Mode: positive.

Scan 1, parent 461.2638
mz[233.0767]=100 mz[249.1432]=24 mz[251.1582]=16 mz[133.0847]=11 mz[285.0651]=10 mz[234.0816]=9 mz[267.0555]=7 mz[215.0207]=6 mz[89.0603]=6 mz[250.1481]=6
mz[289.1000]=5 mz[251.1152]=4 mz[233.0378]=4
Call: Low-mass fragments fit 89.0603 C4H9O2+. Tentative formulas, best first: C25H37N2O6+, score 0.08. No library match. Retention time: 231 s.

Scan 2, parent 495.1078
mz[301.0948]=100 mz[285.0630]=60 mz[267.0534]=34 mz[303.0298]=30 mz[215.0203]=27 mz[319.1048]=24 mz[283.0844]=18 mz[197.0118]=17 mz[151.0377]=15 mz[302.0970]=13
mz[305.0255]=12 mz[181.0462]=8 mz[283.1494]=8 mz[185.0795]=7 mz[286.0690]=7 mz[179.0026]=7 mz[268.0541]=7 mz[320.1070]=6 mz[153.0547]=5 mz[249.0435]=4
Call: Tentative formulas, best first: C21H23N2O10S+, score 0.24. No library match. Retention time: 228 s.

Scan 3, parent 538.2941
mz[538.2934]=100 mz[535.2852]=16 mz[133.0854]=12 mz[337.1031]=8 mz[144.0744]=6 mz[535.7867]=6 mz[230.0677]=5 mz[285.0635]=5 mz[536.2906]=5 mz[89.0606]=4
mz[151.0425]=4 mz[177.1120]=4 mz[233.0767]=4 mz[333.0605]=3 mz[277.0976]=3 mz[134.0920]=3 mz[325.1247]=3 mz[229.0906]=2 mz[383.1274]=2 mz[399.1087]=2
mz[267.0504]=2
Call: Best ion formula, uncertain: C26H45NNaO9+. Another ion of the same compound would help confirm this. Retention time: 237 s.

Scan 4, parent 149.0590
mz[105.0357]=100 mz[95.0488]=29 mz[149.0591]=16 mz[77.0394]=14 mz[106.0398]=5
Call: The ion is C9H9O2+. May be an in-source fragment. Some main peaks are unassigned, so the spectrum may be mixed. Retention time: 242 s.

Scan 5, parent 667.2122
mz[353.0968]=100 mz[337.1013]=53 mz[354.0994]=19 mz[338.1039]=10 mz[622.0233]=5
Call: Tentative formulas, best first: C27H39O19+, score 0.27. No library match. Retention time: 310 s.

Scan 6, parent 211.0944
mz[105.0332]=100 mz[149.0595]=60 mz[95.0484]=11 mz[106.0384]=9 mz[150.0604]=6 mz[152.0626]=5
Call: Likely 2-(2-Hydroxyethoxy)ethyl benzoate, O=C(OCCOCCO)c1ccccc1 (C11H14O4, [M+H]+). Class: Benzene and substituted derivatives. Retention time: 295 s.
Fragment ions: 149.0595 C9H9O2+ (loss of C2H6O2) | 105.0332 C7H5O+ benzoyl | 95.0484 C6H7O+
Possible structures for C11H14O4 [M+H]+ (probability): 2-(2-Hydroxyethoxy)ethyl benzoate, O=C(OCCOCCO)c1ccccc1: 0.76 | none of these: 0.24

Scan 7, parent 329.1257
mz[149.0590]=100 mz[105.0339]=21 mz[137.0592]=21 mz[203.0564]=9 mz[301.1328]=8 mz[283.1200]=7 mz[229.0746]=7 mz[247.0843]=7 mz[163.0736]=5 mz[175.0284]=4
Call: Tentative formulas, best first: C16H17N4O4+, score 0.41. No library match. Retention time: 205 s.

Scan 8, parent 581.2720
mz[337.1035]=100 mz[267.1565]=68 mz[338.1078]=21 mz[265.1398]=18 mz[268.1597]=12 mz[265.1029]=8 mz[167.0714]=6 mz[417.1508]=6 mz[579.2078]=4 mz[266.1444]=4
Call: Likely formula C31H42O9 ([M+Na]+, ion C31H42NaO9+). This scan alone may not settle the call. Retention time: 192 s.
Fragment ions: 337.1035 C18H18NaO5+ | 265.1398 C13H22NaO4+ | 167.0714 C9H11O3+

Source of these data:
Source: Homo sapiens
Mass spectrometer: maXis
Preparation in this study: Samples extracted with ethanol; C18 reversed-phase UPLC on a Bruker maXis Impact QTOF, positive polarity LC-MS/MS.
Method: C18 RP-UPLC maXis Impact positive mode
Material: skin swab
Clinical group: healthy late preterm infant
